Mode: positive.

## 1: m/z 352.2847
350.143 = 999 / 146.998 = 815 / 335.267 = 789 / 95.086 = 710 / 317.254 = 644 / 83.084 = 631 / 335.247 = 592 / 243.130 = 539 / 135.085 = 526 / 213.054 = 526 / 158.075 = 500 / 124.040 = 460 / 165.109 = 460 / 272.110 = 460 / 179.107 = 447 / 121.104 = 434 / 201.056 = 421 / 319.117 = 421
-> Best ion formula, uncertain: C21H38NO3+. Some main peaks are unassigned, so the spectrum may be mixed. Retention time: 9.8 min.

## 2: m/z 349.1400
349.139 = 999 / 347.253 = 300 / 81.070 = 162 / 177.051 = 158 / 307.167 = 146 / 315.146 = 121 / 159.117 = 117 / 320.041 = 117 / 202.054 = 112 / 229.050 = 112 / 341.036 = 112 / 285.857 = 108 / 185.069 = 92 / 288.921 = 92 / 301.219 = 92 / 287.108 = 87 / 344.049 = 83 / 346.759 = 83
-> Low-mass fragments fit 159.117 C12H15+, 81.070 C6H9+. Retention time: 9.9 min.

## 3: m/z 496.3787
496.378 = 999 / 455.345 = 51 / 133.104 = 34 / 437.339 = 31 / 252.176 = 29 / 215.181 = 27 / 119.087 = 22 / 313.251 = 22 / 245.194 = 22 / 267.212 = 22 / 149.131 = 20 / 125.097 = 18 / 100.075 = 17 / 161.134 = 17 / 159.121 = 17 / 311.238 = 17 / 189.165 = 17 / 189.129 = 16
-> Best ion formula, uncertain: C32H50NO3+. Retention time: 9.9 min.

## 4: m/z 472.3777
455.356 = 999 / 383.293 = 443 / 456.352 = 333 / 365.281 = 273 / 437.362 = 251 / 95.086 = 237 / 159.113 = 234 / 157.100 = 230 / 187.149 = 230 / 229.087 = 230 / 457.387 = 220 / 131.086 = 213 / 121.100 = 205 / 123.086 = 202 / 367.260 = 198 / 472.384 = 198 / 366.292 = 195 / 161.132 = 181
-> Low-mass fragments fit 159.113 C7H15N2O2+, 131.086 C10H11+, 95.086 C7H11+. Retention time: 9.9 min.

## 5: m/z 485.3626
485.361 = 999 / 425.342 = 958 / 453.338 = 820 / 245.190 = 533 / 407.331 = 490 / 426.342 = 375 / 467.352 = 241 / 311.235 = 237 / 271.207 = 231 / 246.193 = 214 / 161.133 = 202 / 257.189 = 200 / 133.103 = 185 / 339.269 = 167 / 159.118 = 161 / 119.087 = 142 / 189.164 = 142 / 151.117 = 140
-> Composition C31H49O4+; not identified further. Retention time: 9.9 min.

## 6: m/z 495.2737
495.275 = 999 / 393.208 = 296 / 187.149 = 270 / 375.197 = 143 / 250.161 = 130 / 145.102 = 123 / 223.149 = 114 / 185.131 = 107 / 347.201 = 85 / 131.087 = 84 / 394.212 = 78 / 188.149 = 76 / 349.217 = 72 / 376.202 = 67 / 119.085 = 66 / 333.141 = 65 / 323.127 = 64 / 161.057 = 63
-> Best ion formula, uncertain: C30H39O6+. Retention time: 10.1 min.

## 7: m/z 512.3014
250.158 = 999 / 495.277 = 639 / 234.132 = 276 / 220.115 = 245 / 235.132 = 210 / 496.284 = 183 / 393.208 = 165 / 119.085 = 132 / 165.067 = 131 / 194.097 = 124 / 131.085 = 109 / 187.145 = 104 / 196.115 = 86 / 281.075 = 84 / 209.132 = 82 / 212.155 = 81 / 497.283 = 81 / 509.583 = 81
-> Best ion formula, uncertain: C30H42NO6+. Another ion of the same compound would help confirm this. Retention time: 10.1 min.

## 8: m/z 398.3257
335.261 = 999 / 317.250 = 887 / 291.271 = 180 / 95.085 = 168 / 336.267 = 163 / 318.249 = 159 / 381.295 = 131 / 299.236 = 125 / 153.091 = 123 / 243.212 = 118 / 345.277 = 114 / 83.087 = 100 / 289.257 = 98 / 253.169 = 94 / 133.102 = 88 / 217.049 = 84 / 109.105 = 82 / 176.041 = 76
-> Best ion formula, uncertain: C23H44NO4+. A better scan would help confirm this. Retention time: 10.2 min.

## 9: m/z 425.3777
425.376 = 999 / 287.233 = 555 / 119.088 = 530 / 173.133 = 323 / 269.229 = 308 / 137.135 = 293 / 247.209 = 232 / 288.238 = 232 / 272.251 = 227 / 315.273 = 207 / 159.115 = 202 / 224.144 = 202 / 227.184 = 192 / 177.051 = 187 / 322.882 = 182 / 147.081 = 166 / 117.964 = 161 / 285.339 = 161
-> Composition C30H49O+; not identified further. A better scan would help confirm this. Some main peaks are unassigned, so the spectrum may be mixed. Retention time: 10.2 min.

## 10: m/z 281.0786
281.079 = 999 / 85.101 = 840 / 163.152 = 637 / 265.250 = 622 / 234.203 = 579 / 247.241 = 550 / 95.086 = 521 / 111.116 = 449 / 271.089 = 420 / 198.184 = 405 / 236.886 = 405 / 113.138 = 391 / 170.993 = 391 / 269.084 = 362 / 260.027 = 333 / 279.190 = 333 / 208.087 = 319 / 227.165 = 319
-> Best ion formula, uncertain: C15H14NaO4+. Some main peaks are unassigned, so the spectrum may be mixed. Retention time: 10.3 min.

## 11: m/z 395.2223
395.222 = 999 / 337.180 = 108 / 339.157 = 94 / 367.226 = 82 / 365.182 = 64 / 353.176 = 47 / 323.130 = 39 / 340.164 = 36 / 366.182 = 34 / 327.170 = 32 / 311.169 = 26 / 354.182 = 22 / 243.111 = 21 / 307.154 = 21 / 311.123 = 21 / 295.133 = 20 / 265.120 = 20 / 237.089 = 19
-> Best ion formula, uncertain: C25H31O4+. Retention time: 10.3 min.

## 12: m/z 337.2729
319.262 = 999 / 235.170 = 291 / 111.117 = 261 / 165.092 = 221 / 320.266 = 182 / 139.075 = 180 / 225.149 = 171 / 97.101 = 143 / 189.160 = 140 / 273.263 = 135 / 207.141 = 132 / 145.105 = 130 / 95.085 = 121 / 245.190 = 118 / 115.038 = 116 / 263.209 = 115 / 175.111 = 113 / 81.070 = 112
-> Composition C21H37O3+; not identified further. A better scan would help confirm this. Retention time: 10.4 min.

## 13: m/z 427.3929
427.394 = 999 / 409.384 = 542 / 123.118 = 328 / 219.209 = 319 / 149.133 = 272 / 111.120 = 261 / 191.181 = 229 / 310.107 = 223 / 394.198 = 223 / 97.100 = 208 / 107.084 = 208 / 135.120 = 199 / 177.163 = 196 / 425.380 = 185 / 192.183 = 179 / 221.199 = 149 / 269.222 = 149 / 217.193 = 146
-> Composition C30H51O+; not identified further. Retention time: 10.4 min.

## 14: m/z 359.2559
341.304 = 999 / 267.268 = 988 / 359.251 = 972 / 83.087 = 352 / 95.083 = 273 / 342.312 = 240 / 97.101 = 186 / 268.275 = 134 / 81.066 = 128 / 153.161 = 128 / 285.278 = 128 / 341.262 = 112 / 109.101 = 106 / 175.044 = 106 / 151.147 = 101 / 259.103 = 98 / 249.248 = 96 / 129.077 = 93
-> Low-mass fragments fit 109.101 C8H13+, 97.101 C7H13+. Retention time: 10.4 min.

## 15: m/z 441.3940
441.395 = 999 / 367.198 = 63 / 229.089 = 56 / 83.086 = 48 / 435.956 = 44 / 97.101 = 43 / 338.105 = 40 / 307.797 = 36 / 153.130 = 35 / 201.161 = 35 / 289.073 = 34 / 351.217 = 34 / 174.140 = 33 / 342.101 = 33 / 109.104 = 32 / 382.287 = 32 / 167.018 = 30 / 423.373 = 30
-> Composition C27H53O4+; not identified further. Another ion of the same compound would help confirm this. Retention time: 10.4 min.

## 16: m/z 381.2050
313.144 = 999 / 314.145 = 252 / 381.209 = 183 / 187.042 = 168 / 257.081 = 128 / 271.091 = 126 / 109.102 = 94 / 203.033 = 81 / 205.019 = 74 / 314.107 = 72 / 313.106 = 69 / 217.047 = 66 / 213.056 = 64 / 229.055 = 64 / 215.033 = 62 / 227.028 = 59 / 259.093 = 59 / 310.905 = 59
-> Best ion formula, uncertain: C24H29O4+. A better scan would help confirm this. Retention time: 10.5 min.
Peak assignments: m/z 381.209 precursor; m/z 313.144 C19H21O4+ loss of C5H8; m/z 257.081 C15H13O4+; m/z 203.033 C11H7O4+; m/z 109.102 C8H13+

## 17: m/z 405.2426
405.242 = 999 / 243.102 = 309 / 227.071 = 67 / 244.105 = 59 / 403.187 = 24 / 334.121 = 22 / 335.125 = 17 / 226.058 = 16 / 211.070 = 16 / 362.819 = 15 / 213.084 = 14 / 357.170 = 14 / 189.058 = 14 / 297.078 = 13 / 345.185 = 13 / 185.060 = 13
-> Ranked ion formulas (unconfirmed): C27H33O3+ (score 0.38, explains 37%). Retention time: 10.5 min.

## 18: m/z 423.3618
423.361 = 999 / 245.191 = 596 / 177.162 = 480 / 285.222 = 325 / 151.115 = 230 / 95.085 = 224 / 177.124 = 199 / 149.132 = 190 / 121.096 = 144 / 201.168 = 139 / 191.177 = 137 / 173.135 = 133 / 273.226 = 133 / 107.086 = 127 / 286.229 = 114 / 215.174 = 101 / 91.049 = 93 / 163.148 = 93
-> Low-mass fragments fit 163.148 C12H19+, 107.086 C8H11+. Retention time: 10.7 min.

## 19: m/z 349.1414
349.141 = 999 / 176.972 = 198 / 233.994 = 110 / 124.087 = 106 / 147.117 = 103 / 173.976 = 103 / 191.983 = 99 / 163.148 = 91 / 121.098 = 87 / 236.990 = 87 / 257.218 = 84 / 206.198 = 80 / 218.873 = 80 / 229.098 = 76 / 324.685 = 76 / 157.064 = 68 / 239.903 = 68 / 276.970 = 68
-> Composition C20H22NaO4+; not identified further. Another ion of the same compound would help confirm this. Retention time: 10.8 min.

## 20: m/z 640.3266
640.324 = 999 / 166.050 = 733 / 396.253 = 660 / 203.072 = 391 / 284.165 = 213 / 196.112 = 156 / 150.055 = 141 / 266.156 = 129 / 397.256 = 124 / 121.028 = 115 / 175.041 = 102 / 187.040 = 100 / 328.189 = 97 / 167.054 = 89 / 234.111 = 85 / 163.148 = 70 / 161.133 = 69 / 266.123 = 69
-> Low-mass fragments fit 163.148 C12H19+, 121.028 C7H5O2+. Retention time: 10.8 min.

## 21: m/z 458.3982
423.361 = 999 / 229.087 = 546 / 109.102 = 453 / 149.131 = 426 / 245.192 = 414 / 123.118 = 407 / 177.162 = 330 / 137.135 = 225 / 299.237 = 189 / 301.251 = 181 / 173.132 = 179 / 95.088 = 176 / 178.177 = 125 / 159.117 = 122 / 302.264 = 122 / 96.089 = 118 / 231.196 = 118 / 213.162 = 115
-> Best ion formula, uncertain: C30H52NO2+. A better scan would help confirm this. Retention time: 10.8 min.

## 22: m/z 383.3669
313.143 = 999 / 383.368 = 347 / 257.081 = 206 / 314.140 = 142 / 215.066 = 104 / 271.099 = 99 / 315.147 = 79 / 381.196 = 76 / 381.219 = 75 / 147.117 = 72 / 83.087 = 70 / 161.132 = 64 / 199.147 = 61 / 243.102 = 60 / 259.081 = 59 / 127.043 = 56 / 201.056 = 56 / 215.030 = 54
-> Low-mass fragments fit 161.132 C12H17+, 147.117 C11H15+. Retention time: 10.8 min.

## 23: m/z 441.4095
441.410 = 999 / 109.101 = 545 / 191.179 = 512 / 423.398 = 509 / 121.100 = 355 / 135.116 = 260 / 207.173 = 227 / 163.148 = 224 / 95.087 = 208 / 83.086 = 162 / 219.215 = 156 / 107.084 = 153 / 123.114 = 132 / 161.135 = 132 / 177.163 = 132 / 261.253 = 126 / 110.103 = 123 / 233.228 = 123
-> Composition C31H53O+; not identified further. Retention time: 11.0 min.

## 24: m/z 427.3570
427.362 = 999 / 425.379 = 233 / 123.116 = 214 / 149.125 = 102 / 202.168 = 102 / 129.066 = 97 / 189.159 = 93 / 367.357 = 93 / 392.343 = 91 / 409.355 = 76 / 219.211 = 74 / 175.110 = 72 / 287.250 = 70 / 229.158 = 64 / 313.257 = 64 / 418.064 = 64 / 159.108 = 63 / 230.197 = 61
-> Low-mass fragments fit 129.066 C5H9N2O2+. Retention time: 11.0 min.

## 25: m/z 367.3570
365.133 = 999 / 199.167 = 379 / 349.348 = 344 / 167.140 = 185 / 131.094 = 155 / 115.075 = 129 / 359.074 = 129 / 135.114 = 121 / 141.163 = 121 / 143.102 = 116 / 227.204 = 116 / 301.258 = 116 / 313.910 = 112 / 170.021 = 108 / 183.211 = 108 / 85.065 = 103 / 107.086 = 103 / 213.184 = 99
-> Best ion formula, uncertain: C24H47O2+. Some main peaks are unassigned, so the spectrum may be mixed. Retention time: 11.0 min.

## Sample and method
Sample origin: Citrus sinensis
MS platform: maXis 4G
Preparation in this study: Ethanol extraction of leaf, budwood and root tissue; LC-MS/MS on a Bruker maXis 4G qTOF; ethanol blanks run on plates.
Sample metadata: material: Roots; setting: orchard grove; genotype: rootstock Swingle; health: Sick; extract: ethanol; disease rating: 4; strain: Valencia scion
Title: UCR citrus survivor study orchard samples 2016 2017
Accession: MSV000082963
